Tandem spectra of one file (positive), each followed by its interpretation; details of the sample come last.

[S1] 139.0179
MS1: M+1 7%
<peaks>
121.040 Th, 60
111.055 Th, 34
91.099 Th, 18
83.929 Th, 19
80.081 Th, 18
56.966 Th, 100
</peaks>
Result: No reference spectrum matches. No confident formula. RT 6.4 min. CE 35.

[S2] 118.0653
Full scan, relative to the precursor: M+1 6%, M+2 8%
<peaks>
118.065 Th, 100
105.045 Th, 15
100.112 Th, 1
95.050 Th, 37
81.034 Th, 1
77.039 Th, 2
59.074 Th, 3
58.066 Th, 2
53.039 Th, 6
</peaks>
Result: Ion formula probably C8H8N+. RT 6.4 min. CE 35.

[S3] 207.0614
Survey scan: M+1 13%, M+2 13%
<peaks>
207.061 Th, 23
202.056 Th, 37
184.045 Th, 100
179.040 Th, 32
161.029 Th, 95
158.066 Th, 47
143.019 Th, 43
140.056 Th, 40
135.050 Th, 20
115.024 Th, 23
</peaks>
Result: Likely magnesium adduct ion: MgC8H11N2O3+. RT 6.5 min. CE 35.

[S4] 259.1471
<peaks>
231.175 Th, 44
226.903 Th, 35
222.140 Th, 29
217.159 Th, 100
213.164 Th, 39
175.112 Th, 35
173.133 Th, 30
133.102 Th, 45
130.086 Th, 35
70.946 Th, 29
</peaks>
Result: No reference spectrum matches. No confident formula. Small ions: 133.102 C10H13+, 130.086 C6H12NO2+. RT 6.5 min. CE 35.

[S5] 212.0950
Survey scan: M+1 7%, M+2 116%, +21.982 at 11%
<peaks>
212.095 Th, 100 C7H18NO4S+ precursor
168.069 Th, 4 C5H14NO3S+
123.011 Th, 8 C3H7O3S+
90.092 Th, 10 C4H12NO+
72.081 Th, 6 C4H10N+
59.050 Th, 1 C3H7O+
58.066 Th, 1 C3H8N+
</peaks>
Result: Composition C7H18NO4S+; not identified further. Class: Organic sulfonic acids and derivatives. RT 6.5 min. CE 35.
Structure candidates for C7H17NO4S [M+H]+, most likely first: C[N+](C)(CCO)CCCS(=O)(=O)[O-] (0.30); something else (0.70)

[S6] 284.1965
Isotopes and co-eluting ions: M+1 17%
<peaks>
284.198 Th, 13 C14H26N3O3+ precursor
277.747 Th, 8
239.139 Th, 100 C12H19N2O3+
221.128 Th, 8 C12H17N2O2+
217.878 Th, 28
217.865 Th, 20
193.133 Th, 24 C11H17N2O+
177.007 Th, 29
158.996 Th, 24
96.051 Th, 8
</peaks>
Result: Ion formula probably C14H26N3O3+. This scan alone may not settle the call. RT 6.5 min. CE 35.

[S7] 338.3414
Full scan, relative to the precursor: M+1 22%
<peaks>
338.341 Th, 100 C22H44NO+ precursor
321.315 Th, 21
303.304 Th, 17
97.102 Th, 25 C7H13+
95.086 Th, 15 C7H11+
83.086 Th, 26 C6H11+
81.070 Th, 16 C6H9+
71.086 Th, 15 C5H11+
69.071 Th, 28 C5H9+
57.071 Th, 19 C4H9+
</peaks>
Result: C22H44NO+; most likely C22H43NO as [M+H]+. No structure assigned. Class: Fatty Acyls. RT 6.5 min. CE 35.

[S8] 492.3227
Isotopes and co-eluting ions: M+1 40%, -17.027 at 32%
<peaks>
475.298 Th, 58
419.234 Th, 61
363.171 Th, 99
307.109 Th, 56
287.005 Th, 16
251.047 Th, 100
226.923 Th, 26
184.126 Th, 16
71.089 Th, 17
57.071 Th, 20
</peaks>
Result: C28H47NO4P+; most likely C28H43O4P as [M+NH4]+. No structure assigned. RT 6.6 min. CE 35.

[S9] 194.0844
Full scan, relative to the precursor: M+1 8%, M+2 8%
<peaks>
194.085 Th, 100 C7H16NO3S+ precursor
147.080 Th, 19
141.022 Th, 4
135.044 Th, 15
123.011 Th, 21 C3H7O3S+
84.081 Th, 2
72.081 Th, 66 C4H10N+
71.074 Th, 8
59.050 Th, 2
58.066 Th, 4 C3H8N+
</peaks>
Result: Ion formula probably C7H16NO3S+. RT 6.6 min. CE 35.

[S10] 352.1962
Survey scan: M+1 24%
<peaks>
335.296 Th, 37
268.053 Th, 28
250.053 Th, 24
226.919 Th, 27
119.071 Th, 42 C5H11O3+
117.055 Th, 100 C5H9O3+
101.060 Th, 80 C5H9O2+
87.045 Th, 71 C4H7O2+
85.029 Th, 67 C4H5O2+
81.071 Th, 23 C6H9+
</peaks>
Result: Ion formula probably C15H30NO8+. RT 6.6 min. CE 35.

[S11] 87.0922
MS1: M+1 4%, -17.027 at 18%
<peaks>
87.092 Th, 25 C4H11N2+ precursor
70.066 Th, 100 C4H8N+
58.066 Th, 3
53.039 Th, 2
</peaks>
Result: C4H11N2+; most likely C4H10N2 as [M+H]+. No structure assigned. RT 6.6 min. CE 35.
Structure candidates for C4H10N2 [M+H]+, most likely first: 2-methylprop-1-ene-1,1-diamine, CC(C)=C(N)N (0.11); 1-imino-2-methylpropan-2-amine, CC(C)(N)C=N (0.04); but-3-ene-1,1-diamine, C=CCC(N)N (0.04); 2-(methylideneamino)propan-2-amine, C=NC(C)(C)N (0.04); pyrrolidin-3-amine, NC1CCNC1 (0.03); something else (0.74)

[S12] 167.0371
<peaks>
167.037 Th, 18 C5H11O4S+ precursor
162.031 Th, 16
144.031 Th, 12
139.098 Th, 10
122.068 Th, 30
121.032 Th, 62 C4H9O2S+
103.039 Th, 100 C4H7O3+
85.029 Th, 13 C4H5O2+
65.006 Th, 32 CH5OS+
57.034 Th, 23 C3H5O+
</peaks>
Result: Ion formula probably C5H11O4S+. This spectrum alone may not be enough to confirm it. RT 6.6 min. CE 35.
Structure candidates for C5H10O4S [M+H]+, most likely first: 2-hydroxy-4-methylsulfinylbutanoic acid, CS(=O)CCC(O)C(=O)O (0.24); something else (0.76)

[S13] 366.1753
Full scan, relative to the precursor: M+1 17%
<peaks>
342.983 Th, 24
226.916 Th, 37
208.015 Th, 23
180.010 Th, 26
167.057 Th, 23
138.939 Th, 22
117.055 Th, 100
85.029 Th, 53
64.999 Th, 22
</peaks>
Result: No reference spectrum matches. No confident formula. Small ions: 167.057 C6H7N4O2+, 117.055 C5H9O3+, 85.029 C4H5O2+. RT 6.6 min. CE 35.

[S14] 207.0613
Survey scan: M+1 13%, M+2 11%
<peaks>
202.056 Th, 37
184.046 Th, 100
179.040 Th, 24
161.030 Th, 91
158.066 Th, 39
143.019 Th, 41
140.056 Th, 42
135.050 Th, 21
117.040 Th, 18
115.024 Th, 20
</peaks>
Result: Likely magnesium adduct ion: MgC8H11N2O3+. RT 6.6 min. CE 35.

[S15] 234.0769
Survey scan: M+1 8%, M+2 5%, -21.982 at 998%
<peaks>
234.077 Th, 100 C7H17NNaO4S+ precursor
219.165 Th, 5
210.899 Th, 5
187.883 Th, 7
186.020 Th, 5
178.122 Th, 5
163.004 Th, 3
144.993 Th, 75 C3H6NaO3S+
112.074 Th, 16 C4H11NNaO+
57.071 Th, 2
</peaks>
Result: Tentatively C[N+](C)(CCO)CCCS(=O)(=O)[O-] (C7H17NO4S, [M+Na]+). Class: Organic sulfonic acids and derivatives. RT 6.7 min. CE 35.
Structure candidates for C7H17NO4S [M+Na]+, most likely first: C[N+](C)(CCO)CCCS(=O)(=O)[O-] (0.54); something else (0.46)

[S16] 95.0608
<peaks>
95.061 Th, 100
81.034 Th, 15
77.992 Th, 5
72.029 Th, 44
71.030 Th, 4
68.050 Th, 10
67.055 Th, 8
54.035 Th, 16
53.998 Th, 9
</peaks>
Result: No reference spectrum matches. No confident formula. Small ions: 68.050 C4H6N+. The spectrum may be mixed. RT 6.7 min. CE 35.

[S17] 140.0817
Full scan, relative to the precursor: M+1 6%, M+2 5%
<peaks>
140.082 Th, 100 C6H10N3O+ precursor
122.072 Th, 37 C6H8N3+
116.972 Th, 11
81.045 Th, 45 C4H5N2+
80.050 Th, 4 C5H6N+
73.969 Th, 5
</peaks>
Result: [M+H]+ of C6H9N3O, probably 4-Amino-5-hydroxymethyl-2-methylpyrimidine, Cc1ncc(CO)c(=N)[nH]1. Class: Diazines. RT 6.7 min. CE 35.
Structure candidates for C6H9N3O [M+H]+, most likely first: 4-Amino-5-hydroxymethyl-2-methylpyrimidine, Cc1ncc(CO)c(=N)[nH]1 (0.79); something else (0.21)

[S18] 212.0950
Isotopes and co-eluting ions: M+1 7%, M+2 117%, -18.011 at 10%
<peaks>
212.095 Th, 100 C7H18NO4S+ precursor
168.069 Th, 4 C5H14NO3S+
123.011 Th, 9 C3H7O3S+
90.092 Th, 10 C4H12NO+
72.081 Th, 5 C4H10N+
59.050 Th, 1 C3H7O+
58.066 Th, 1 C3H8N+
</peaks>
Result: Composition C7H18NO4S+; not identified further. Class: Organic sulfonic acids and derivatives. RT 6.7 min. CE 35.
Structure candidates for C7H17NO4S [M+H]+, most likely first: C[N+](C)(CCO)CCCS(=O)(=O)[O-] (0.30); something else (0.70)

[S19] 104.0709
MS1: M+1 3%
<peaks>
104.071 Th, 75 C4H10NO2+ precursor
86.061 Th, 100 C4H8NO+
74.097 Th, 4
70.945 Th, 4
62.930 Th, 6
58.066 Th, 8 C3H8N+
57.034 Th, 25 C3H5O+
</peaks>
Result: [M+H]+ of C4H9NO2, probably 3-aminoisobutanoic acid, CC(CN)C(=O)O. RT 6.7 min. CE 35.
Structure candidates for C4H9NO2 [M+H]+, most likely first: 3-aminoisobutanoic acid, CC(CN)C(=O)O (0.80); something else (0.20)

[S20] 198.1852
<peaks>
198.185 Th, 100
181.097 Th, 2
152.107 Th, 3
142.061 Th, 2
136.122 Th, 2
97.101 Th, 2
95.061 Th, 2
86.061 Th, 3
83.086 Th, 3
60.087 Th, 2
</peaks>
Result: Ion formula probably C12H24NO+. The spectrum may be mixed. RT 6.7 min. CE 35.

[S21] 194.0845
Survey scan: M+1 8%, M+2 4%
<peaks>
194.085 Th, 100 C7H16NO3S+ precursor
147.080 Th, 14
141.022 Th, 3
135.044 Th, 13
123.011 Th, 23 C3H7O3S+
72.081 Th, 65 C4H10N+
71.074 Th, 7
70.066 Th, 1
59.050 Th, 2
58.066 Th, 4 C3H8N+
</peaks>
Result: Ion formula probably C7H16NO3S+. RT 6.8 min. CE 35.

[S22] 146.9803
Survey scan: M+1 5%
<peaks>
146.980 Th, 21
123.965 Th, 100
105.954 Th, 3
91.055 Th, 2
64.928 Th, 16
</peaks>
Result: Likely magnesium adduct ion: MgC2H4N2O2Cl+. RT 6.8 min. CE 35.

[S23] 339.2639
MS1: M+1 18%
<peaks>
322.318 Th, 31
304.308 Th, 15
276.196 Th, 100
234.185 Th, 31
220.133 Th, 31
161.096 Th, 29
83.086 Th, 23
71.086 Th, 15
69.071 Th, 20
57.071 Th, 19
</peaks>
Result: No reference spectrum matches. No confident formula. Small ions: 83.086 C6H11+, 71.086 C5H11+, 69.071 C5H9+. RT 6.8 min. CE 35.

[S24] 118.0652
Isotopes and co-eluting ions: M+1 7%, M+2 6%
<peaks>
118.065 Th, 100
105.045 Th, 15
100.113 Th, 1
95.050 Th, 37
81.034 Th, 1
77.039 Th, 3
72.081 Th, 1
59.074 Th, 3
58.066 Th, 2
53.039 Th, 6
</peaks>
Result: Ion formula probably C8H8N+. RT 6.8 min. CE 35.

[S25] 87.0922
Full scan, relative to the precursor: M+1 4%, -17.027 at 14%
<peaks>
87.092 Th, 23 C4H11N2+ precursor
70.066 Th, 100 C4H8N+
58.066 Th, 3
53.039 Th, 3
</peaks>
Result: C4H11N2+; most likely C4H10N2 as [M+H]+. No structure assigned. RT 6.8 min. CE 35.
Structure candidates for C4H10N2 [M+H]+, most likely first: 2-methylprop-1-ene-1,1-diamine, CC(C)=C(N)N (0.11); 1-imino-2-methylpropan-2-amine, CC(C)(N)C=N (0.04); but-3-ene-1,1-diamine, C=CCC(N)N (0.04); 2-(methylideneamino)propan-2-amine, C=NC(C)(C)N (0.04); pyrrolidin-3-amine, NC1CCNC1 (0.03); something else (0.74)

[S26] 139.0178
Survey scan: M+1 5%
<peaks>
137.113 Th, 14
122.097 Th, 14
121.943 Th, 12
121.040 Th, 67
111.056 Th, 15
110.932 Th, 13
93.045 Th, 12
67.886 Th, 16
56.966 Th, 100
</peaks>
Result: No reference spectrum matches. No confident formula. RT 6.9 min. CE 35.

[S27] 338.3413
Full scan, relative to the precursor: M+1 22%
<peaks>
338.341 Th, 100 C22H44NO+ precursor
321.315 Th, 26
303.304 Th, 17
97.102 Th, 26 C7H13+
95.086 Th, 19 C7H11+
83.086 Th, 31 C6H11+
81.070 Th, 18 C6H9+
71.086 Th, 15 C5H11+
69.071 Th, 31 C5H9+
57.071 Th, 19 C4H9+
</peaks>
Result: Likely the lipid FA 22:1 amide (C22H43NO, [M+H]+). RT 6.9 min. CE 35.

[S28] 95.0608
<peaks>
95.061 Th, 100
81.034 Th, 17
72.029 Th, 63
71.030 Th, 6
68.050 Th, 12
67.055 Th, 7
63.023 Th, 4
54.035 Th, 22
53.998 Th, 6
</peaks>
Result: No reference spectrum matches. No confident formula. Small ions: 68.050 C4H6N+, 63.023 C5H3+. The spectrum may be mixed. RT 6.9 min. CE 35.

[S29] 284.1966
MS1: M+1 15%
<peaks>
243.017 Th, 11
239.139 Th, 100 C12H19N2O3+
221.128 Th, 17 C12H17N2O2+
215.952 Th, 51
215.939 Th, 33
193.133 Th, 30 C11H17N2O+
177.007 Th, 9
158.996 Th, 18
123.983 Th, 9
74.937 Th, 9
</peaks>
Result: Ion formula probably C14H26N3O3+. This scan alone may not settle the call. RT 6.9 min. CE 35.

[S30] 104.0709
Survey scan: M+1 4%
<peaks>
104.071 Th, 65 C4H10NO2+ precursor
88.901 Th, 4
86.061 Th, 100 C4H8NO+
82.990 Th, 4
73.897 Th, 6
67.905 Th, 4
62.930 Th, 4
60.082 Th, 5 C3H10N+
58.066 Th, 9 C3H8N+
57.034 Th, 23 C3H5O+
</peaks>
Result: [M+H]+ of C4H9NO2, probably 3-aminoisobutanoic acid, CC(CN)C(=O)O. RT 7.0 min. CE 35.
Structure candidates for C4H9NO2 [M+H]+, most likely first: 3-aminoisobutanoic acid, CC(CN)C(=O)O (0.79); something else (0.21)

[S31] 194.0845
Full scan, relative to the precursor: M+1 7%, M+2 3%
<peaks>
194.085 Th, 100 C7H16NO3S+ precursor
147.080 Th, 12
141.022 Th, 3
135.044 Th, 12
123.011 Th, 22 C3H7O3S+
72.081 Th, 65 C4H10N+
71.074 Th, 5
70.066 Th, 2
59.050 Th, 2
58.066 Th, 4 C3H8N+
</peaks>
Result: Ion formula probably C7H16NO3S+. RT 7.0 min. CE 35.

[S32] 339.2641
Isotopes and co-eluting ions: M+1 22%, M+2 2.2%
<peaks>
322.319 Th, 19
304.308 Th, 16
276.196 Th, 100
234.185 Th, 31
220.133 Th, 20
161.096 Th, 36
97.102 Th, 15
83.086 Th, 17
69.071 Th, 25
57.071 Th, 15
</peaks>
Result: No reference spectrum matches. No confident formula. Small ions: 97.102 C7H13+, 83.086 C6H11+. RT 7.0 min. CE 35.

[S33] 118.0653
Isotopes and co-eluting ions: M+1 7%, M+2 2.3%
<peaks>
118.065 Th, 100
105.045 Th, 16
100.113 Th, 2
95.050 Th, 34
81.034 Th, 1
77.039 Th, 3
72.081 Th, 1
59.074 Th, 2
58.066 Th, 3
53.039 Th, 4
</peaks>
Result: Ion formula probably C8H8N+. RT 7.0 min. CE 35.

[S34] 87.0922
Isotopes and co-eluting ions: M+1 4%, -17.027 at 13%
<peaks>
87.092 Th, 23 C4H11N2+ precursor
70.066 Th, 100 C4H8N+
58.066 Th, 2
53.039 Th, 4
</peaks>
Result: C4H11N2+; most likely C4H10N2 as [M+H]+. No structure assigned. RT 7.0 min. CE 35.
Structure candidates for C4H10N2 [M+H]+, most likely first: 2-methylprop-1-ene-1,1-diamine, CC(C)=C(N)N (0.11); 1-imino-2-methylpropan-2-amine, CC(C)(N)C=N (0.04); but-3-ene-1,1-diamine, C=CCC(N)N (0.04); 2-(methylideneamino)propan-2-amine, C=NC(C)(C)N (0.04); pyrrolidin-3-amine, NC1CCNC1 (0.03); something else (0.74)

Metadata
Mass spectrometer: Q Exactive
Sample metadata: method: HILIC positive mode DDA; material: standard mix of compounds in water; run type: standard; sample source: Standards; chromatography: HILIC; SeQuant ZIC- pHILIC (150 x 2.1mm,5um)
Study: Homarine catabolism: Isotope-tracing metabolomics experiments for cruise RC104
